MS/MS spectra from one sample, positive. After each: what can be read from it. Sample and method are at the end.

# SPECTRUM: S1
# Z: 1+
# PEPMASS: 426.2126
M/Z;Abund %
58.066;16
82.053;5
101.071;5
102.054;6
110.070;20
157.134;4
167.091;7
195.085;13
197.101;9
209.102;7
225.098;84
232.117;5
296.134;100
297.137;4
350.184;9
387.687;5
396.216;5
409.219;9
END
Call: Fragments with one fitting formula: 102.054 C4H8NO2+, 58.066 C3H8N+. Retention time: 241 s.

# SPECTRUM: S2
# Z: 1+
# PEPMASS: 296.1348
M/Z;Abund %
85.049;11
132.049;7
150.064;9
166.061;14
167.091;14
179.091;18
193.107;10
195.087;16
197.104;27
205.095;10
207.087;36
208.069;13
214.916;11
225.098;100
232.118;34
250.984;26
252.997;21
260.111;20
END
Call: Tentative composition C12H18N5O4+. Retention time: 242 s.
Fragment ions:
- 260.111 C12H14N5O2+ (2 H2O lost)
- 232.118 C11H14N5O+ (CH2O2 + H2O lost)
- 208.069 C9H10N3O3+ (C3H8N2O lost)
- 207.087 C9H11N4O2+ (C3H7NO2 lost)
- 197.104 C10H15NO3+•
- 195.087 C8H11N4O2+ (C4H7NO2 lost)
- 193.107 C9H13N4O+ (C3H5NO3 lost)
- 179.091 C8H11N4O+ (C4H7NO3 lost)
- 167.091 C7H11N4O+ (C5H7NO3 lost)
- 166.061 C7H8N3O2+ (C5H10N2O2 lost)
Possible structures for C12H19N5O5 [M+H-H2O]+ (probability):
- CC(NC(=O)C(Cc1cnc[nH]1)NC(=O)C(N)CO)C(=O)O 28%
- something else 72%

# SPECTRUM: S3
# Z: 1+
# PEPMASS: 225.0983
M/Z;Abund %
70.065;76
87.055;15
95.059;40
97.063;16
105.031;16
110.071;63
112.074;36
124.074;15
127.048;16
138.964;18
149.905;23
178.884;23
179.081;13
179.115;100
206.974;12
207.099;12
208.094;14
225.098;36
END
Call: Tentative composition C9H13N4O3+. Another ion of the same compound would help confirm this. Retention time: 243 s.
Fragment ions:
- 225.098 C9H13N4O3+ precursor
- 208.094 C9H12N4O2+•
- 127.048 C5H7N2O2+ (C4H6N2O lost)
- 124.074 C7H10NO+ (C2H3N3O2 lost)
- 112.074 C6H10NO+ (C3H3N3O2 lost)
- 110.071 C5H8N3+ (C4H5NO3 lost)
- 105.031 C5H3N3+•
- 95.059 C5H7N2+ (C4H6N2O3 lost)
- 87.055 C3H7N2O+ (C6H6N2O2 lost)
- 70.065 C4H8N+ (C5H5N3O3 lost)

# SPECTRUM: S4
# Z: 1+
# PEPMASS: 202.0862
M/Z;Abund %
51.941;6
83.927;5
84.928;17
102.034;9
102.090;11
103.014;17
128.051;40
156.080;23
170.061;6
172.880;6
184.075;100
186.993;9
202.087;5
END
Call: Losses from the precursor: H2O to 184.075, CH2O2 to 156.080. Fragments with one fitting formula: 156.080 C11H10N+, 102.034 C7H4N+. Retention time: 246 s.

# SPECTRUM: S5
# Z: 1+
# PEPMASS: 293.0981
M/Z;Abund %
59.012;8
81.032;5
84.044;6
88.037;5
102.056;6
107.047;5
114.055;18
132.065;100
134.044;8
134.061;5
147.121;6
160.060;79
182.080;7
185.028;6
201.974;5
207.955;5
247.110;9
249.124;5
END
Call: [M+H]+ of C10H16N2O8, probably EDTA, O=C(O)CN(CCN(CC(=O)O)CC(=O)O)CC(=O)O. Retention time: 248 s.
Fragment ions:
- 185.028 C4H9O8+ (C6H8N2 lost)
- 182.080 C9H12NO3+ (CH5NO5 lost)
- 160.060 C6H10NO4+ (C4H7NO4 lost)
- 134.044 C4H8NO4+ (C6H9NO4 lost)
- 132.065 C5H10NO3+ (C5H7NO5 lost)
- 114.055 C5H8NO2+ (C5H9NO6 lost)
- 107.047 C7H7O+ (C3H10N2O7 lost)
- 102.056 C4H8NO2+ (C6H9NO6 lost)
- 84.044 C4H6NO+
- 81.032 C5H5O+
- 59.012 C2H3O2+
Possible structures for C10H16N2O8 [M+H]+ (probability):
- EDTA, O=C(O)CN(CCN(CC(=O)O)CC(=O)O)CC(=O)O 76%
- CC(=O)ON(CCN(CC(=O)O)CC(=O)O)CC(=O)O 5%
- O=CC(O)N(CCN(CC(=O)O)CC(=O)O)CC(=O)O 5%
- something else 14%

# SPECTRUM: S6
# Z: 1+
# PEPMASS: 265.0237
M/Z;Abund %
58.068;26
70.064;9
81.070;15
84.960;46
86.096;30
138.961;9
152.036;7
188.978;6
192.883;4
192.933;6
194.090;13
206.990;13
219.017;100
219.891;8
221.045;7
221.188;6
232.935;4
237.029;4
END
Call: Losses from the precursor: CH2O2 to 219.017, C6H12O6 to 84.960. Retention time: 249 s.

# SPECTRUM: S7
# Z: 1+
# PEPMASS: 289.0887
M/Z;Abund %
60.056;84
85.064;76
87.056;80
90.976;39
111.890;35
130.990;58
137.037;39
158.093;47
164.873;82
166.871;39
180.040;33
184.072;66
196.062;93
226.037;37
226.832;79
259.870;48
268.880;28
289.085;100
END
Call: Fragments with one fitting formula: 87.056 C3H7N2O+. Retention time: 252 s.

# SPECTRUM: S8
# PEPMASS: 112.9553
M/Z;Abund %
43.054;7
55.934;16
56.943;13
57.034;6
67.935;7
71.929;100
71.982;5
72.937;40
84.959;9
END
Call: Reads as inorganic or metal-containing ion. Retention time: 252 s.

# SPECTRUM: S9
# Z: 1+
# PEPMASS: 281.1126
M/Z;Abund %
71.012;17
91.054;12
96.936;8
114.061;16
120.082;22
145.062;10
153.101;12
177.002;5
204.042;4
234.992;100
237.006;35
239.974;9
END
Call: Fragments with one fitting formula: 91.054 C7H7+, 71.012 C3H3O2+. Retention time: 255 s.

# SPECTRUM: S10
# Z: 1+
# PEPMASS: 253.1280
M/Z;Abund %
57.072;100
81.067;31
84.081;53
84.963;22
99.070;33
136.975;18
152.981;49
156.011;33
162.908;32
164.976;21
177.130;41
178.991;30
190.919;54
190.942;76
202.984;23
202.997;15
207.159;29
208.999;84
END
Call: Fragments with one fitting formula: 84.081 C5H10N+. Retention time: 256 s.

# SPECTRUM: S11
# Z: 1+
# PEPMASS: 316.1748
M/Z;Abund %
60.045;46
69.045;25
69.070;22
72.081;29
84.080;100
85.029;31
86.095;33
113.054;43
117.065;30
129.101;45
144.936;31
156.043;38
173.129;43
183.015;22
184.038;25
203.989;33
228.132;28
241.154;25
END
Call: Fragments with one fitting formula: 86.095 C5H12N+, 85.029 C4H5O2+, 84.080 C5H10N+, 72.081 C4H10N+, 69.070 C5H9+, 69.045 C3H5N2+, 60.045 C2H6NO+. Retention time: 260 s.

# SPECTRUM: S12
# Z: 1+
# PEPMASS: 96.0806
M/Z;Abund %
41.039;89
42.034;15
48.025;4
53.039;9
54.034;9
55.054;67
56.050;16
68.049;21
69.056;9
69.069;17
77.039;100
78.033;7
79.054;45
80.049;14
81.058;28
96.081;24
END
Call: Composition C6H10N+; not identified further. Retention time: 261 s.
Fragment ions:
- 96.081 C6H10N+ precursor
- 80.049 C5H6N+ (CH4 lost)
- 79.054 C6H7+ (NH3 lost)
- 69.069 C5H9+ (HCN lost)
- 68.049 C4H6N+ (C2H4 lost)
- 55.054 C4H7+ (C2H3N lost)
- 54.034 C3H4N+ (C3H6 lost)
- 53.039 C4H5+ (C2H5N lost)
- 42.034 C2H4N+ (C4H6 lost)
- 41.039 C3H5+ (C3H5N lost)

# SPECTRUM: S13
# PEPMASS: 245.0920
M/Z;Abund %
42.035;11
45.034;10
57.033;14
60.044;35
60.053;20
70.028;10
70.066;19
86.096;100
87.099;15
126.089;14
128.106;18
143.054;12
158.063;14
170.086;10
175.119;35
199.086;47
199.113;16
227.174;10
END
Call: Losses from the precursor: CH2O2 to 199.086. Fragments with one fitting formula: 70.066 C4H8N+, 70.028 C3H4NO+, 60.044 C2H6NO+, 57.033 C3H5O+, 45.034 C2H5O+, 42.035 C2H4N+. Retention time: 262 s.

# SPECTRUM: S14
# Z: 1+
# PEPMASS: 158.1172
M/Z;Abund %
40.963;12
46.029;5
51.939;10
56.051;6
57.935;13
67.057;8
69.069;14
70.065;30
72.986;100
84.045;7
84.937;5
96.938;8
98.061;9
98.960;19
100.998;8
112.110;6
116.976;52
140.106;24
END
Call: Tentative composition C8H16NO2+. Some main peaks are unassigned, so the spectrum may be mixed. Retention time: 262 s.

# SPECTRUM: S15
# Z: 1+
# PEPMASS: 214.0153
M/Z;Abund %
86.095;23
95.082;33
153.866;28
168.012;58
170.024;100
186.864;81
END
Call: Losses from the precursor: CO2 to 170.024. Retention time: 264 s.

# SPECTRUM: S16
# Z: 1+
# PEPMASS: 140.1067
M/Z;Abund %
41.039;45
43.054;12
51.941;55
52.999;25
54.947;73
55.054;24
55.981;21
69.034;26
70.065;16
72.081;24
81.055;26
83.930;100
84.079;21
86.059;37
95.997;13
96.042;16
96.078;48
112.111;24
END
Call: C8H14NO+; most likely C8H13NO as [M+H]+. No structure assigned. Some main peaks are unassigned, so the spectrum may be mixed. Retention time: 266 s.

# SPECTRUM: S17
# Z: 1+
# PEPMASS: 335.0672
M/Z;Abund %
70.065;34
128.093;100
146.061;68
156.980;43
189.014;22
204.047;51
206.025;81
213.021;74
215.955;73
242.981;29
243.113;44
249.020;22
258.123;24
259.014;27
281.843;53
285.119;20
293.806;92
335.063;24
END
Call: Losses from the precursor: C5H7NO3 to 206.025. Fragments with one fitting formula: 70.065 C4H8N+. Retention time: 268 s.

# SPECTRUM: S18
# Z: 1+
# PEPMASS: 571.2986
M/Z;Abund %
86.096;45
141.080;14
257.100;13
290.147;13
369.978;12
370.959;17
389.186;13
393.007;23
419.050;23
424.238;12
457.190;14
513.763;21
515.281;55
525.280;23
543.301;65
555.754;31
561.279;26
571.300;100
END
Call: Losses from the precursor: CO to 543.301. Fragments with one fitting formula: 86.096 C5H12N+. Retention time: 272 s.

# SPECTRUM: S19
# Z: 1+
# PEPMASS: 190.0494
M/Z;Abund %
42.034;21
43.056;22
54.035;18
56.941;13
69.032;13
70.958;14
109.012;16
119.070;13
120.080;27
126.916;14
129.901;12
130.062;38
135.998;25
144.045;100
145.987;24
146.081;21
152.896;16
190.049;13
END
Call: C10H8NO3+; most likely C10H7NO3 as [M+H]+. No structure assigned. Some main peaks are unassigned, so the spectrum may be mixed. Retention time: 275 s.

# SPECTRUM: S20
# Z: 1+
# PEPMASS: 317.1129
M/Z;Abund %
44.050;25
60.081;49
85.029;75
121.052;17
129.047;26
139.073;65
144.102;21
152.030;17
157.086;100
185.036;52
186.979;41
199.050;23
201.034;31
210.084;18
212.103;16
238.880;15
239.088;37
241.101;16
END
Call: Fragments with one fitting formula: 144.102 C7H14NO2+, 85.029 C4H5O2+, 60.081 C3H10N+, 44.050 C2H6N+. Retention time: 275 s.

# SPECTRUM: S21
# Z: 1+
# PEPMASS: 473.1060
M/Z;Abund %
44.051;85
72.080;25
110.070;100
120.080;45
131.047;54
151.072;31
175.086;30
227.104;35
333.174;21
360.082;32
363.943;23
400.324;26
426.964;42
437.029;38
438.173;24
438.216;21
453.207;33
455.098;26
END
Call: Fragments with one fitting formula: 120.080 C8H10N+, 72.080 C4H10N+. Retention time: 278 s.

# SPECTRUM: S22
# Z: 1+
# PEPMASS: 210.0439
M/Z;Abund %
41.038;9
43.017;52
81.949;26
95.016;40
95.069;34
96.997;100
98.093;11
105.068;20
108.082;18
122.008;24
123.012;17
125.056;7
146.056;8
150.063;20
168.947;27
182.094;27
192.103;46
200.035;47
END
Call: Fragments with one fitting formula: 43.017 C2H3O+, 41.038 C3H5+. Retention time: 279 s.

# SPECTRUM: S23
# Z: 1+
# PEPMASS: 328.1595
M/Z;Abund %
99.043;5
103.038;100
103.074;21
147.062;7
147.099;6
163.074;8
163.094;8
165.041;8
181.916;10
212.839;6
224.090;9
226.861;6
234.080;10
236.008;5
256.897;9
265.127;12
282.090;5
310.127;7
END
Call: Fragments with one fitting formula: 103.038 C4H7O3+. Tentative formulas, best first: C12H26NO9+, score 0.23. Retention time: 280 s.

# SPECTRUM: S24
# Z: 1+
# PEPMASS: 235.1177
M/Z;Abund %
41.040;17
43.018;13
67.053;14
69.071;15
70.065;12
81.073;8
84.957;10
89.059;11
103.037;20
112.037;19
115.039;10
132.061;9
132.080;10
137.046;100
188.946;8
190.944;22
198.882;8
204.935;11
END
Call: Losses from the precursor: C6H10O4 to 89.059. Fragments with one fitting formula: 132.080 C9H10N+, 115.039 C5H7O3+, 103.037 C4H7O3+, 89.059 C4H9O2+, 70.065 C4H8N+, 43.018 C2H3O+, 41.040 C3H5+. Retention time: 281 s.

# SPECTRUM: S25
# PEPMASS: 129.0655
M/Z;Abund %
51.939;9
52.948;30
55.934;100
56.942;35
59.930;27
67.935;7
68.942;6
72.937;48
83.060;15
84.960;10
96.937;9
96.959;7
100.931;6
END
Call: Tentative composition C5H9N2O2+. Some main peaks are unassigned, so the spectrum may be mixed. Retention time: 283 s.

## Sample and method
Sample origin: Homo sapiens
Instrument: 6545 Q-TOF LC/MS
Study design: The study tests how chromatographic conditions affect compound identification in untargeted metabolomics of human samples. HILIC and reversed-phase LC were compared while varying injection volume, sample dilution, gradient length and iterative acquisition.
Dose: 5 uL injection
Method: reversed-phase LC
Study: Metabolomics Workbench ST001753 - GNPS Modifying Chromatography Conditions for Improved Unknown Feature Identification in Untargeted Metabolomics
